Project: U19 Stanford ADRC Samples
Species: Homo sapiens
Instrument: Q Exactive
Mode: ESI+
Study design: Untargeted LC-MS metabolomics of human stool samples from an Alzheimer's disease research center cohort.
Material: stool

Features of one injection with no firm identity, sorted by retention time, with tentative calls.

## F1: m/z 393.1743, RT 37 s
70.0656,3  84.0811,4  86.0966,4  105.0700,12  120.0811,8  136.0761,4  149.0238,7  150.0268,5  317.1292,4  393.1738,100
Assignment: Low-mass fragments fit 136.0761 C8H10NO+, 120.0811 C8H10N+, 105.0700 C8H9+, 86.0966 C5H12N+, 84.0811 C5H10N+, 70.0656 C4H8N+. No formula scored well. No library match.

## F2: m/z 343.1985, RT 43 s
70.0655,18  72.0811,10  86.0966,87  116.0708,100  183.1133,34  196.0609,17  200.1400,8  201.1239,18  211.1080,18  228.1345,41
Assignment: [M+H]+ of C15H26N4O5; a weak lead is Leu-Asn-Pro, CC(C)CC(N)C(=O)NC(CC(N)=O)C(=O)N1CCCC1C(=O)O or something close to it. Class: Polypeptides. Confidence 0.52.
Chance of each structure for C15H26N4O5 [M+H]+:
  Leu-Asn-Pro, CC(C)CC(N)C(=O)NC(CC(N)=O)C(=O)N1CCCC1C(=O)O, p=52%
  Ile-Asn-Pro, CCC(C)C(N)C(=O)NC(CC(N)=O)C(=O)N1CCCC1C(=O)O, p=8%
  not listed, p=40%
Peak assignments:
  m/z 228.1345 C10H18N3O3+
  m/z 211.1080 C10H15N2O3+
  m/z 201.1239 C9H17N2O3+
  m/z 200.1400 C9H18N3O2+
  m/z 196.0609 C9H10NO4+
  m/z 183.1133 C9H15N2O2+
  m/z 116.0708 C5H10NO2+
  m/z 86.0966 C5H12N+
  m/z 72.0811 C4H10N+
  m/z 70.0655 C4H8N+

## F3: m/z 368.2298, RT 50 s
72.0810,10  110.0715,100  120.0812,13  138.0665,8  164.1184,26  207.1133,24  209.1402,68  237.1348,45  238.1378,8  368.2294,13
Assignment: Ion C17H30N5O4+, likely [M+H]+ of C17H29N5O4; structure open. Confidence 0.96.
Chance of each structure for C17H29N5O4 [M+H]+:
  CCC(C)C(NC(=O)C(NC(=O)C(N)Cc1cnc[nH]1)C(C)C)C(=O)O, p=17%
  CC(C)CC(NC(=O)C(NC(=O)C(N)Cc1cnc[nH]1)C(C)C)C(=O)O, p=6%
  not listed, p=77%
Peak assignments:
  m/z 368.2294 C17H30N5O4+ (precursor)
  m/z 237.1348 C11H17N4O2+
  m/z 209.1402 C10H17N4O+
  m/z 207.1133 C11H15N2O2+
  m/z 164.1184 C9H14N3+
  m/z 138.0665 C6H8N3O+
  m/z 120.0812 C8H10N+
  m/z 110.0715 C5H8N3+
  m/z 72.0810 C4H10N+

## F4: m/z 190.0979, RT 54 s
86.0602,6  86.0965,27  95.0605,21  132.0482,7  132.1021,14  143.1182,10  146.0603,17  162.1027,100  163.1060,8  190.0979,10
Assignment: Tentative composition C10H12N3O+. The call may need more than this one scan. Confidence 0.84.
Peak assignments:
  m/z 190.0979 C10H12N3O+ (precursor)
  m/z 162.1027 C9H12N3+ (CO lost)
  m/z 146.0603 C9H8NO+ (CH4N2 lost)
  m/z 95.0605 C5H7N2+ (C5H5NO lost)
  m/z 86.0602 C4H8NO+

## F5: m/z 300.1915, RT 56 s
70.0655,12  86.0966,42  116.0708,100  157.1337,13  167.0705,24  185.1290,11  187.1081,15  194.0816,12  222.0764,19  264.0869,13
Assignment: Tentative composition C14H26N3O4+. Class: Carboxylic acids and derivatives. Confidence 0.59.
Chance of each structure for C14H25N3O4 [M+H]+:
  Leu-Ala-Pro, CC(C)CC(N)C(=O)NC(C)C(=O)N1CCCC1C(=O)O, p=21%
  Ile-Ala-Pro, CCC(C)C(N)C(=O)NC(C)C(=O)N1CCCC1C(=O)O, p=18%
  Ala-Ile-Pro, CCC(C)C(NC(=O)C(C)N)C(=O)N1CCCC1C(=O)O, p=5%
  Ala-Leu-Pro, CC(C)CC(NC(=O)C(C)N)C(=O)N1CCCC1C(=O)O, p=5%
  not listed, p=51%
Peak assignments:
  m/z 187.1081 C8H15N2O3+
  m/z 185.1290 C9H17N2O2+
  m/z 167.0705 C9H11O3+
  m/z 157.1337 C8H17N2O+
  m/z 116.0708 C5H10NO2+
  m/z 86.0966 C5H12N+
  m/z 70.0655 C4H8N+

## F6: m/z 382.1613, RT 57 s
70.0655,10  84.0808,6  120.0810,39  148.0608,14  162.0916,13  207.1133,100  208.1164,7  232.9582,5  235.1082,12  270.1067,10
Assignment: [M+H]+ of C17H23N3O7; a weak lead is Ser-Phe-Glu, NC(CO)C(=O)NC(Cc1ccccc1)C(=O)NC(CCC(=O)O)C(=O)O or something close to it. Class: Polypeptides. Confidence 0.65.
Chance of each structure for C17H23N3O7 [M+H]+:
  Ser-Phe-Glu, NC(CO)C(=O)NC(Cc1ccccc1)C(=O)NC(CCC(=O)O)C(=O)O, p=65%
  not listed, p=35%
Peak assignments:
  m/z 235.1082 C12H15N2O3+
  m/z 207.1133 C11H15N2O2+
  m/z 162.0916 C10H12NO+
  m/z 148.0608 C5H10NO4+
  m/z 120.0810 C8H10N+
  m/z 84.0808 C5H10N+
  m/z 70.0655 C4H8N+

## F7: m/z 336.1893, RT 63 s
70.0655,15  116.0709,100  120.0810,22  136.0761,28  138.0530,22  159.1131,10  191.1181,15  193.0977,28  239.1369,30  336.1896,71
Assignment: Ion C15H27N3NaO4+, likely [M+Na]+ of C15H27N3O4; structure open. Another ion of the same compound would help confirm this. Confidence 0.87.
Peak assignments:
  m/z 336.1896 C15H27N3NaO4+ (precursor)
  m/z 239.1369 C10H20N2NaO3+ (C5H7NO lost)
  m/z 193.0977 C10H13N2O2+
  m/z 191.1181 C11H15N2O+
  m/z 159.1131 C7H15N2O2+
  m/z 138.0530 C5H9NNaO2+
  m/z 136.0761 C8H10NO+
  m/z 120.0810 C8H10N+
  m/z 116.0709 C5H10NO2+
  m/z 70.0655 C4H8N+

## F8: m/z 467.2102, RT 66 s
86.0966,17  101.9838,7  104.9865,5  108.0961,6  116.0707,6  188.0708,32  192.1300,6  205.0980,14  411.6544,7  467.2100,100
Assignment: Low-mass fragments fit 116.0707 C5H10NO2+, 86.0966 C5H12N+. No formula scored well. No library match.

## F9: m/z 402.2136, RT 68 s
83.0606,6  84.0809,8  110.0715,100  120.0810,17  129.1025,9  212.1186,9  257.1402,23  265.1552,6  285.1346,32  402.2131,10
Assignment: Low-mass fragments fit 129.1025 C6H13N2O+, 120.0810 C8H10N+, 110.0715 C5H8N3+, 84.0809 C5H10N+, 83.0606 C4H7N2+. Candidate ion formulas, none certain: C20H28N5O4+, score 0.20. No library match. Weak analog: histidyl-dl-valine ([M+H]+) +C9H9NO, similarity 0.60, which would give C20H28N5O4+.

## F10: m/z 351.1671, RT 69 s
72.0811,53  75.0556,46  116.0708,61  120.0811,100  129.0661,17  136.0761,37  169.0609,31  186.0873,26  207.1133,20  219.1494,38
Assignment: [M+H]+ of C16H22N4O5; a weak lead is Asn-Phe-Ala, CC(NC(=O)C(Cc1ccccc1)NC(=O)C(N)CC(N)=O)C(=O)O or something close to it. Confidence 0.50.
Chance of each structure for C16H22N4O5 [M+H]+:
  Asn-Phe-Ala, CC(NC(=O)C(Cc1ccccc1)NC(=O)C(N)CC(N)=O)C(=O)O, p=12%
  not listed, p=88%
Peak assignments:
  m/z 219.1494 C13H19N2O+
  m/z 207.1133 C11H15N2O2+
  m/z 186.0873 C7H12N3O3+
  m/z 169.0609 C7H9N2O3+
  m/z 136.0761 C8H10NO+
  m/z 129.0661 C5H9N2O2+
  m/z 120.0811 C8H10N+
  m/z 116.0708 C5H10NO2+
  m/z 75.0556 C2H7N2O+
  m/z 72.0811 C4H10N+

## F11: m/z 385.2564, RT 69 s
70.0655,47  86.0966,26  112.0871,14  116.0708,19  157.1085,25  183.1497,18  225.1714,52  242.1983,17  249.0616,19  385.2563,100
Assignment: Low-mass fragments fit 157.1085 C6H13N4O+, 116.0708 C5H10NO2+, 112.0871 C5H10N3+, 86.0966 C5H12N+, 70.0655 C4H8N+. Candidate ion formulas, none certain: C17H33N6O4+, score 0.23. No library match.

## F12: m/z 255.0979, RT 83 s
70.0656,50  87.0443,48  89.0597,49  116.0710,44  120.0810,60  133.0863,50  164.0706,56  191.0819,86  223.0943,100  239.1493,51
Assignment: Ion formula C11H15N2O5+; adduct and structure open. Class: Carboxylic acids and derivatives. Confidence 0.99.
Peak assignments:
  m/z 191.0819 C10H11N2O2+ (CH2O2 + H2O lost)
  m/z 164.0706 C9H10NO2+ (C2H5NO3 lost)
  m/z 120.0810 C8H10N+
  m/z 116.0710 C5H10NO2+
  m/z 89.0597 C4H9O2+
  m/z 87.0443 C4H7O2+
  m/z 70.0656 C4H8N+

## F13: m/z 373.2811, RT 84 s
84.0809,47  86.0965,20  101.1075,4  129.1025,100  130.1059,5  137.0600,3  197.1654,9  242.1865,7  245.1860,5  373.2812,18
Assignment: Ion C18H37N4O4+, likely [M+H]+ of C18H36N4O4; structure open. Class: Polypeptides. Confidence 0.97.
Chance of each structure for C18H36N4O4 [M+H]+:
  Lys-Leu-Leu, CC(C)CC(NC(=O)C(CC(C)C)NC(=O)C(N)CCCCN)C(=O)O, p=8%
  Lys-Leu-Ile, CCC(C)C(NC(=O)C(CC(C)C)NC(=O)C(N)CCCCN)C(=O)O, p=4%
  Lys-Ile-Leu, CCC(C)C(NC(=O)C(N)CCCCN)C(=O)NC(CC(C)C)C(=O)O, p=4%
  Lys-Ile-Ile, CCC(C)C(NC(=O)C(NC(=O)C(N)CCCCN)C(C)CC)C(=O)O, p=4%
  not listed, p=80%
Peak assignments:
  m/z 373.2812 C18H37N4O4+ (precursor)
  m/z 245.1860 C12H25N2O3+
  m/z 242.1865 C12H24N3O2+
  m/z 197.1654 C11H21N2O+
  m/z 129.1025 C6H13N2O+
  m/z 101.1075 C5H13N2+
  m/z 86.0965 C5H12N+
  m/z 84.0809 C5H10N+

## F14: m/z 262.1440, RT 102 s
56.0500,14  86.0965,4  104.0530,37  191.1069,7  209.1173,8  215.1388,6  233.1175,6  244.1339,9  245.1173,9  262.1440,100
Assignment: Tentative composition C15H20NO3+. Confidence 0.65.
Peak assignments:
  m/z 262.1440 C15H20NO3+ (precursor)
  m/z 245.1173 C15H17O3+ (NH3 lost)
  m/z 244.1339 C15H18NO2+ (H2O lost)
  m/z 233.1175 C14H17O3+ (CH3N lost)
  m/z 209.1173 C12H17O3+ (C3H3N lost)
  m/z 191.1069 C12H15O2+ (C3H5NO lost)
  m/z 86.0965 C5H12N+
  m/z 56.0500 C3H6N+

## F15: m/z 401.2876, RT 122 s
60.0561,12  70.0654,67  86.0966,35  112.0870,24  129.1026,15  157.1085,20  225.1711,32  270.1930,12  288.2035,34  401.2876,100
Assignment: [M+H]+ of C18H36N6O4; a weak lead is Arg-Ile-Ile, CCC(C)C(NC(=O)C(NC(=O)C(N)CCCN=C(N)N)C(C)CC)C(=O)O or something close to it. Class: Polypeptides. Confidence 0.52.
Chance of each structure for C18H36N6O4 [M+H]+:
  Arg-Ile-Ile, CCC(C)C(NC(=O)C(NC(=O)C(N)CCCN=C(N)N)C(C)CC)C(=O)O, p=10%
  Arg-Leu-Leu, CC(C)CC(NC(=O)C(CC(C)C)NC(=O)C(N)CCCN=C(N)N)C(=O)O, p=5%
  Arg-Leu-Ile, CCC(C)C(NC(=O)C(CC(C)C)NC(=O)C(N)CCCN=C(N)N)C(=O)O, p=4%
  not listed, p=81%
Peak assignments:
  m/z 401.2876 C18H37N6O4+ (precursor)
  m/z 288.2035 C12H26N5O3+
  m/z 270.1930 C12H24N5O2+
  m/z 225.1711 C11H21N4O+
  m/z 157.1085 C6H13N4O+
  m/z 129.1026 C6H13N2O+
  m/z 112.0870 C5H10N3+
  m/z 86.0966 C5H12N+
  m/z 70.0654 C4H8N+

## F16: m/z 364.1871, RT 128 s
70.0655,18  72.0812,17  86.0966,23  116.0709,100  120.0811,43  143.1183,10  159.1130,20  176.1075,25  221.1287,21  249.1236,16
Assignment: [M+H]+ of C18H25N3O5; a weak lead is Phe-Thr-Pro, CC(O)C(NC(=O)C(N)Cc1ccccc1)C(=O)N1CCCC1C(=O)O or something close to it. Class: Carboxylic acids and derivatives. Confidence 0.60.
Chance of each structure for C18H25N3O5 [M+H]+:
  Phe-Thr-Pro, CC(O)C(NC(=O)C(N)Cc1ccccc1)C(=O)N1CCCC1C(=O)O, p=60%
  Thr-Phe-Pro, CC(O)C(N)C(=O)NC(Cc1ccccc1)C(=O)N1CCCC1C(=O)O, p=6%
  not listed, p=34%
Peak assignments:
  m/z 249.1236 C13H17N2O3+
  m/z 221.1287 C12H17N2O2+
  m/z 176.1075 C11H14NO+
  m/z 159.1130 C7H15N2O2+
  m/z 143.1183 C7H15N2O+
  m/z 120.0811 C8H10N+
  m/z 116.0709 C5H10NO2+
  m/z 86.0966 C5H12N+
  m/z 72.0812 C4H10N+
  m/z 70.0655 C4H8N+

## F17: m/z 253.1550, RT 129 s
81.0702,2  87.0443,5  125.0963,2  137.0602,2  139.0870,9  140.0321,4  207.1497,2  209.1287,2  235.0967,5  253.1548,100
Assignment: Ion C13H21N2O3+, likely [M+H]+ of C13H20N2O3; structure open. This scan alone may not settle the call. Confidence 0.81.
Peak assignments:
  m/z 253.1548 C13H21N2O3+ (precursor)
  m/z 209.1287 C11H17N2O2+ (C2H4O lost)
  m/z 207.1497 C12H19N2O+ (CH2O2 lost)
  m/z 139.0870 C7H11N2O+
  m/z 137.0602 C8H9O2+
  m/z 125.0963 C8H13O+
  m/z 87.0443 C4H7O2+
  m/z 81.0702 C6H9+

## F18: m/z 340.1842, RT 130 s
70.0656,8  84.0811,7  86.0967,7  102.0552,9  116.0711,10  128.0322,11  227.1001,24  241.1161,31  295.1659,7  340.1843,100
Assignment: Ion C14H27N3NaO5+, likely [M+Na]+ of C14H27N3O5; structure open. This scan alone may not settle the call. Confidence 0.75.
Peak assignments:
  m/z 340.1843 C14H27N3NaO5+ (precursor)
  m/z 241.1161 C9H18N2NaO4+ (C5H9NO lost)
  m/z 227.1001 C8H16N2NaO4+
  m/z 128.0322 C3H7NNaO3+
  m/z 116.0711 C5H10NO2+
  m/z 102.0552 C4H8NO2+
  m/z 86.0967 C5H12N+
  m/z 84.0811 C5H10N+
  m/z 70.0656 C4H8N+

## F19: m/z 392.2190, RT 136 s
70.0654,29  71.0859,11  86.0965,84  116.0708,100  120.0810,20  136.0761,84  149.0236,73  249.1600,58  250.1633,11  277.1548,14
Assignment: [M+H]+ of C20H29N3O5; a weak lead is Leu-Tyr-Pro, CC(C)CC(N)C(=O)NC(Cc1ccc(O)cc1)C(=O)N1CCCC1C(=O)O or something close to it. Class: Carboxylic acids and derivatives. Confidence 0.52.
Peak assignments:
  m/z 277.1548 C15H21N2O3+
  m/z 249.1600 C14H21N2O2+
  m/z 149.0236 C8H5O3+
  m/z 136.0761 C8H10NO+
  m/z 120.0810 C8H10N+
  m/z 116.0708 C5H10NO2+
  m/z 86.0965 C5H12N+
  m/z 71.0859 C5H11+
  m/z 70.0654 C4H8N+

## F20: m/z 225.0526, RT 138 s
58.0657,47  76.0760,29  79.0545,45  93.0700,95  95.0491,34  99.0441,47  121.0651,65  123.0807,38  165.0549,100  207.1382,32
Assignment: Ion C9H14KO4+, likely [M+K]+ of C9H14O4; structure open. This scan alone may not settle the call. Confidence 0.76.
Peak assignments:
  m/z 123.0807 C8H11O+
  m/z 121.0651 C8H9O+
  m/z 99.0441 C5H7O2+
  m/z 95.0491 C6H7O+
  m/z 93.0700 C7H9+
  m/z 79.0545 C6H7+

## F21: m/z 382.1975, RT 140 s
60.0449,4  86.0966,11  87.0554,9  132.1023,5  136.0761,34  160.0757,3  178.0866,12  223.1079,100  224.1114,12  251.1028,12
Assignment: [M+H]+ of C18H27N3O6; a weak lead is Ser-Tyr-Ile, CCC(C)C(NC(=O)C(Cc1ccc(O)cc1)NC(=O)C(N)CO)C(=O)O or something close to it. Class: Polypeptides. Confidence 0.52.
Chance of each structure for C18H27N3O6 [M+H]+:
  Ser-Tyr-Ile, CCC(C)C(NC(=O)C(Cc1ccc(O)cc1)NC(=O)C(N)CO)C(=O)O, p=18%
  Ser-Tyr-Leu, CC(C)CC(NC(=O)C(Cc1ccc(O)cc1)NC(=O)C(N)CO)C(=O)O, p=13%
  not listed, p=69%
Peak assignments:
  m/z 251.1028 C12H15N2O4+
  m/z 223.1079 C11H15N2O3+
  m/z 178.0866 C10H12NO2+
  m/z 136.0761 C8H10NO+
  m/z 132.1023 C6H14NO2+
  m/z 87.0554 C3H7N2O+
  m/z 86.0966 C5H12N+

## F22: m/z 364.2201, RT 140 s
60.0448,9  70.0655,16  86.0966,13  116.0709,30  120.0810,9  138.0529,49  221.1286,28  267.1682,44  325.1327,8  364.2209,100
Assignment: [M+Na]+ of C17H31N3O4; a weak lead is Ile-Ile-Pro, CCC(C)C(N)C(=O)NC(C(=O)N1CCCC1C(=O)O)C(C)CC or something close to it. Class: Carboxylic acids and derivatives. Another ion of the same compound would help confirm this. Confidence 0.51.
Peak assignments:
  m/z 364.2209 C17H31N3NaO4+ (precursor)
  m/z 267.1682 C12H24N2NaO3+ (C5H7NO lost)
  m/z 221.1286 C12H17N2O2+
  m/z 138.0529 C5H9NNaO2+
  m/z 120.0810 C8H10N+
  m/z 116.0709 C5H10NO2+
  m/z 86.0966 C5H12N+
  m/z 70.0655 C4H8N+
  m/z 60.0448 C2H6NO+

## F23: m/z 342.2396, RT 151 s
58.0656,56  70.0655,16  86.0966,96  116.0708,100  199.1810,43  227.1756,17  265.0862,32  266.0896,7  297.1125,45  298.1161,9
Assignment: [M+H]+ of C17H31N3O4; a weak lead is Leu-Ile-Pro, CCC(C)C(NC(=O)C(N)CC(C)C)C(=O)N1CCCC1C(=O)O or something close to it. Confidence 0.51.
Chance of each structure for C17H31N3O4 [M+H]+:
  Ile-Ile-Pro, CCC(C)C(N)C(=O)NC(C(=O)N1CCCC1C(=O)O)C(C)CC, p=8%
  Ile-Leu-Pro, CCC(C)C(N)C(=O)NC(CC(C)C)C(=O)N1CCCC1C(=O)O, p=5%
  Leu-Ile-Pro, CCC(C)C(NC(=O)C(N)CC(C)C)C(=O)N1CCCC1C(=O)O, p=4%
  not listed, p=83%
Peak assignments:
  m/z 227.1756 C12H23N2O2+
  m/z 199.1810 C11H23N2O+
  m/z 116.0708 C5H10NO2+
  m/z 86.0966 C5H12N+
  m/z 70.0655 C4H8N+
  m/z 58.0656 C3H8N+

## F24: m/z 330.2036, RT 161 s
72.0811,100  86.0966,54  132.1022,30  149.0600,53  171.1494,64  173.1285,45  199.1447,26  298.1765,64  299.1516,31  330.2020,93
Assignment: Precursor loses CH4O to 298.1765. Low-mass fragments fit 173.1285 C8H17N2O2+, 171.1494 C9H19N2O+, 132.1022 C6H14NO2+, 86.0966 C5H12N+, 72.0811 C4H10N+. Candidate ion formulas, none certain: C15H28N3O5+, score 0.49. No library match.

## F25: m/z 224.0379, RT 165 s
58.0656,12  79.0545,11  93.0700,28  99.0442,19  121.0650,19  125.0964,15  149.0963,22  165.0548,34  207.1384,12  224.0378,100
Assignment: Tentative composition C10H10NO3S+. The call may need more than this one scan.

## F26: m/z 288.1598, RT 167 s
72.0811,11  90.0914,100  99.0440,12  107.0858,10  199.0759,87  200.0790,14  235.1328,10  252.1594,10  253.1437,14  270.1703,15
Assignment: Ion C17H22NO3+, likely [M+H]+ of C17H21NO3; structure open. Confidence 0.72.
Peak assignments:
  m/z 235.1328 C14H19O3+ (C3H3N lost)
  m/z 199.0759 C13H11O2+ (C4H11NO lost)
  m/z 107.0858 C8H11+
  m/z 99.0440 C5H7O2+
  m/z 90.0914 C4H12NO+
  m/z 72.0811 C4H10N+

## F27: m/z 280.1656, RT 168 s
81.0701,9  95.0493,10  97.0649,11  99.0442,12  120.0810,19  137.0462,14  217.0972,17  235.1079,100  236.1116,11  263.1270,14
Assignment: Tentative composition C14H22N3O3+. Confidence 0.61.
Peak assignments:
  m/z 235.1079 C12H15N2O3+ (C2H7N lost)
  m/z 217.0972 C12H13N2O2+ (C2H9NO lost)
  m/z 120.0810 C8H10N+
  m/z 99.0442 C5H7O2+
  m/z 97.0649 C6H9O+
  m/z 95.0493 C6H7O+
  m/z 81.0701 C6H9+

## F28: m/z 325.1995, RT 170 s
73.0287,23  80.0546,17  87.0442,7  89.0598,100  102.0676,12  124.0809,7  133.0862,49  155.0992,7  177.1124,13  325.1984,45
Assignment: Low-mass fragments fit 133.0862 C6H13O3+, 89.0598 C4H9O2+, 87.0442 C4H7O2+, 73.0287 C3H5O2+. No formula scored well. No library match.

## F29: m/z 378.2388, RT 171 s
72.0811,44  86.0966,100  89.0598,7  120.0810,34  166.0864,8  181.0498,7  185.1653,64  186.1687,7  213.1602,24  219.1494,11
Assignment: [M+H]+ of C20H31N3O4; a weak lead is Val-Ile-Phe, CCC(C)C(NC(=O)C(N)C(C)C)C(=O)NC(Cc1ccccc1)C(=O)O or something close to it. Class: Polypeptides. Confidence 0.52.
Chance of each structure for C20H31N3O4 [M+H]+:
  Val-Leu-Phe, CC(C)CC(NC(=O)C(N)C(C)C)C(=O)NC(Cc1ccccc1)C(=O)O, p=19%
  Val-Ile-Phe, CCC(C)C(NC(=O)C(N)C(C)C)C(=O)NC(Cc1ccccc1)C(=O)O, p=8%
  not listed, p=73%
Peak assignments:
  m/z 219.1494 C13H19N2O+
  m/z 213.1602 C11H21N2O2+
  m/z 185.1653 C10H21N2O+
  m/z 181.0498 C9H9O4+
  m/z 166.0864 C9H12NO2+
  m/z 120.0810 C8H10N+
  m/z 86.0966 C5H12N+
  m/z 72.0811 C4H10N+

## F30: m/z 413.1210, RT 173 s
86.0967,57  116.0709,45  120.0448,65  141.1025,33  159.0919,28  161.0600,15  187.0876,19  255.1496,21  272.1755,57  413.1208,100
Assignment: Low-mass fragments fit 159.0919 C10H11N2+, 141.1025 C7H13N2O+, 116.0709 C5H10NO2+, 86.0967 C5H12N+. No formula scored well. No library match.

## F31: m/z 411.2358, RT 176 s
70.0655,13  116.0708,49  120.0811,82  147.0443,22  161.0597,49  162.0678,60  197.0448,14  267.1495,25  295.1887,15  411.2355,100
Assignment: Low-mass fragments fit 120.0811 C8H10N+, 116.0708 C5H10NO2+, 70.0655 C4H8N+. No formula scored well. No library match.

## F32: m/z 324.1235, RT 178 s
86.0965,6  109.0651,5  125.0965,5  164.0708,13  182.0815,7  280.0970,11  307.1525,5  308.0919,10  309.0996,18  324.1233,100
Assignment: Tentative composition C19H18NO4+. Confidence 0.90.
Peak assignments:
  m/z 324.1233 C19H18NO4+ (precursor)
  m/z 309.0996 C18H15NO4+•
  m/z 308.0919 C18H14NO4+ (CH4 lost)
  m/z 280.0970 C17H14NO3+ (C2H4O lost)
  m/z 182.0815 C9H12NO3+
  m/z 164.0708 C9H10NO2+
  m/z 109.0651 C7H9O+

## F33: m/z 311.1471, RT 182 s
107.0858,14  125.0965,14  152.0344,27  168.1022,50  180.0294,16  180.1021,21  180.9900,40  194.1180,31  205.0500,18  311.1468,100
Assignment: Low-mass fragments fit 125.0965 C8H13O+, 107.0858 C8H11+. No formula scored well. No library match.

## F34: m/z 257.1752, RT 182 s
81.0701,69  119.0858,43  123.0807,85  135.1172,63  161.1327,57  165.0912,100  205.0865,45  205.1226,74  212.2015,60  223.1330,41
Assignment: Ion C14H25O4+, likely [M+H]+ of C14H24O4; structure open. Confidence 0.90.
Peak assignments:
  m/z 223.1330 C13H19O3+ (CH6O lost)
  m/z 205.1226 C13H17O2+ (CH8O2 lost)
  m/z 161.1327 C12H17+ (C2H8O4 lost)
  m/z 135.1172 C10H15+
  m/z 123.0807 C8H11O+
  m/z 119.0858 C9H11+
  m/z 81.0701 C6H9+
